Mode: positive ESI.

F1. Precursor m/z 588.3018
57.0699;98 "C4H9+"|69.0696;40 "C5H9+"|81.0696;57 "C6H9+"|83.0851;62 "C6H11+"|95.0849;69 "C7H11+"
97.1005;49 "C7H13+"|109.1006;103 "C8H13+"|111.1162;50 "C8H15+"|127.1111;218 "C8H15O+"|217.1940;89 "C16H25+"
235.2043;84 "C16H27O+"|253.2152;53 "C16H29O2+"|271.2255;182 "C16H31O3+"|327.2513;1000 "C19H35O4+"|553.2653;212 "C25H45O11S+ loss of H2O + NH3"
Best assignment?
Tentative composition C25H50NO12S+. This ion alone may not settle the call. Retention time: 8.2 min.

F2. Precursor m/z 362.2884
67.0540;244 "C5H7+"|71.0488;203 "C4H7O+"|73.0893;92|81.0695;270 "C6H9+"|83.0852;107 "C6H11+"
93.0696;133 "C7H9+"|95.0850;237 "C7H11+"|97.0644;85 "C6H9O+"|97.1007;104 "C7H13+"|99.0435;137 "C5H7O2+"
99.0800;159 "C6H11O+"|107.0851;117 "C8H11+"|109.1006;371 "C8H13+"|111.0798;93 "C7H11O+"|119.0849;115 "C9H11+"
121.1007;107 "C9H13+"|123.0797;111 "C8H11O+"|125.0956;134 "C8H13O+"|127.0383;169 "C6H7O3+"|133.1009;112 "C10H13+"
135.1160;126 "C10H15+"|149.1318;256 "C11H17+"|151.1109;88 "C10H15O+"|155.1057;431 "C9H15O2+"|159.0645;209 "C7H11O4+"
159.1161;119 "C12H15+"|161.1318;77 "C12H17+"|173.1165;1000 "C9H17O3+ loss of C10H23NO2"|177.1266;108 "C12H17O+ loss of C7H23NO4"|187.1318;115 "C10H19O3+ loss of C9H21NO2"
189.1110;130 "C9H17O4+ loss of C10H23NO"|195.1369;461 "C12H19O2+ loss of C7H21NO3"|213.1478;198|227.1621;92|277.2147;421 "C18H29O2+ loss of CH11NO3"
295.2256;208 "C18H31O3+ loss of CH9NO2"
What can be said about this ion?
Ion C19H40NO5+, likely [M+NH4]+ of C19H36O5; structure open. Retention time: 8.2 min.

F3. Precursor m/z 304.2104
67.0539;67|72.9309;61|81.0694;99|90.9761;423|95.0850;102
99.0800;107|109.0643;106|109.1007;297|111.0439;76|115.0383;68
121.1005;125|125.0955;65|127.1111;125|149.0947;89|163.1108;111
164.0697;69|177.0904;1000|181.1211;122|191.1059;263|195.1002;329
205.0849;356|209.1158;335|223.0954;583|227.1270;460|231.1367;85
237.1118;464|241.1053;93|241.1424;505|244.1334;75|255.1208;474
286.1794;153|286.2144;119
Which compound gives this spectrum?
Composition C15H30NO5+; not identified further. This scan alone may not settle the call. Retention time: 8.3 min.

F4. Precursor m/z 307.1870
67.0540;36 "C5H7+"|69.0695;45 "C5H9+"|79.0538;30 "C6H7+"|81.0694;59 "C6H9+"|83.0487;26 "C5H7O+"
83.0850;29 "C6H11+"|91.0537;29 "C7H7+"|93.0695;55 "C7H9+"|95.0850;64 "C7H11+"|97.0643;27 "C6H9O+"
105.0694;62 "C8H9+"|107.0850;54 "C8H11+"|109.0642;28 "C7H9O+ loss of C9H19NaO3"|109.1006;52 "C8H13+ loss of C8H15NaO4"|111.0798;28 "C7H11O+ loss of C9H17NaO3"
119.0849;53 "C9H11+ loss of C7H17NaO4"|121.0640;27 "C8H9O+ loss of C8H19NaO3"|121.1008;41 "C9H13+ loss of C7H15NaO4"|123.0796;60 "C8H11O+ loss of C8H17NaO3"|131.0849;46 "C10H11+ loss of C6H17NaO4"
133.1004;55 "C10H13+ loss of C6H15NaO4"|135.1165;27 "C10H15+ loss of C6H13NaO4"|145.1005;45 "C11H13+ loss of C5H15NaO4"|147.1160;50 "C11H15+ loss of C5H13NaO4"|149.0953;35 "C10H13O+ loss of C6H15NaO3"
151.1110;41 "C10H15O+ loss of C6H13NaO3"|159.1158;44 "C12H15+ loss of C4H13NaO4"|163.1108;51 "C11H15O+ loss of C5H13NaO3"|177.0901;27|191.1061;47
247.1309;31|257.1882;46|261.1831;32|275.1992;282|289.1788;211
307.1870;1000 "C16H28NaO4+ precursor"
What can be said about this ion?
Tentative composition C16H28NaO4+. This ion alone may not settle the call. Retention time: 8.4 min.

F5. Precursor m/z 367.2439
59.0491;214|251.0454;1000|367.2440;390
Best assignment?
Composition C19H36NaO5+; not identified further. This ion alone may not settle the call. Some main peaks are unassigned, so the spectrum may be mixed. Retention time: 8.4 min.

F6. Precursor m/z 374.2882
60.0443;1000 "C2H6NO+"|69.0696;72 "C5H9+"|73.9142;82|81.0695;82 "C6H9+"|93.0692;71 "C7H9+"
95.0852;107 "C7H11+"|97.1008;80 "C7H13+"|99.0800;70 "C6H11O+"|107.0848;118 "C8H11+"|109.1008;125 "C8H13+"
111.0798;75 "C7H11O+"|119.0848;101 "C9H11+"|121.1005;82 "C9H13+"|125.0956;154 "C8H13O+"|133.1005;89 "C10H13+"
142.1221;74 "C8H16NO+"|145.1006;74 "C11H13+"|147.1158;96 "C11H15+"|151.1110;76 "C10H15O+"|160.1324;352 "C8H18NO2+"
187.1110;68 "C13H15O+ loss of C7H25NO4"|193.1212;101 "C12H17O2+ loss of C8H23NO3"|203.1261;88 "C10H19O4+ loss of C10H21NO"|225.1462;186|249.1835;86
263.1992;129 "C17H27O2+ loss of C3H13NO3"|275.1994;232 "C18H27O2+ loss of C2H13NO3"|289.2149;231 "C19H29O2+ loss of CH11NO3"|295.0846;104|307.1581;136
307.2243;112 "C19H31O3+ loss of CH9NO2"|313.0930;135|321.1355;73|325.2348;124 "C19H33O4+ loss of CH7NO"|351.1471;198
369.1565;224
Annotation?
Tentative composition C20H40NO5+. Retention time: 8.4 min.

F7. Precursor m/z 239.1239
67.0540;109 "C5H7+ loss of C6H13NaO4"|69.0696;86 "C5H9+ loss of C6H11NaO4"|71.0488;40 "C4H7O+ loss of C7H13NaO3"|79.0537;38 "C6H7+ loss of C5H13NaO4"|81.0694;61 "C6H9+ loss of C5H11NaO4"
83.0850;52 "C6H11+ loss of C5H9NaO4"|89.0592;135 "C4H9O2+ loss of C7H11NaO2"|91.0537;78 "C7H7+ loss of C4H13NaO4"|93.0695;85 "C7H9+ loss of C4H11NaO4"|95.0487;51 "C6H7O+ loss of C5H13NaO3"
95.0850;107 "C7H11+ loss of C4H9NaO4"|97.0279;116 "C5H5O2+ loss of C6H15NaO2"|97.0643;85 "C6H9O+ loss of C5H11NaO3"|105.0695;72 "C8H9+ loss of C3H11NaO4"|107.0486;276 "C7H7O+ loss of C4H13NaO3"
109.0278;734 "C6H5O2+ loss of C5H15NaO2"|109.1007;66 "C8H13+ loss of C3H7NaO4"|111.0798;168 "C7H11O+ loss of C4H9NaO3"|113.0591;44 "C6H9O2+ loss of C5H11NaO2"|119.0849;76 "C9H11+ loss of C2H9NaO4"
123.0433;64 "C7H7O2+ loss of C4H13NaO2"|133.0856;54 "C6H13O3+ loss of C5H7NaO"|133.1005;248 "C10H13+ loss of CH7NaO4"|143.0849;109 "C11H11+ loss of H9NaO4"|145.0641;58
161.0589;53|161.0952;507 "C11H13O+ loss of H7NaO3"|171.0795;233|179.1059;142 "C11H15O2+ loss of H5NaO2"|189.0900;629
194.1891;48|207.1004;188|207.1349;43|221.0948;46|225.1109;688
239.1243;1000 "C11H20NaO4+ precursor"
Annotation?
Tentative composition C11H20NaO4+. This scan alone may not settle the call. Retention time: 8.4 min.

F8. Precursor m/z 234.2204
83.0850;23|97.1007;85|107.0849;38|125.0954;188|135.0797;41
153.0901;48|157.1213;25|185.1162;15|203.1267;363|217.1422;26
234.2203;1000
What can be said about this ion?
Tentative composition C16H28N+. This ion alone may not settle the call. Retention time: 8.5 min.

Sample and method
Source given for the study: environmental samples
Extract: PPL solid-phase extraction
Material: algae extract
Method: laboratory 30
Study: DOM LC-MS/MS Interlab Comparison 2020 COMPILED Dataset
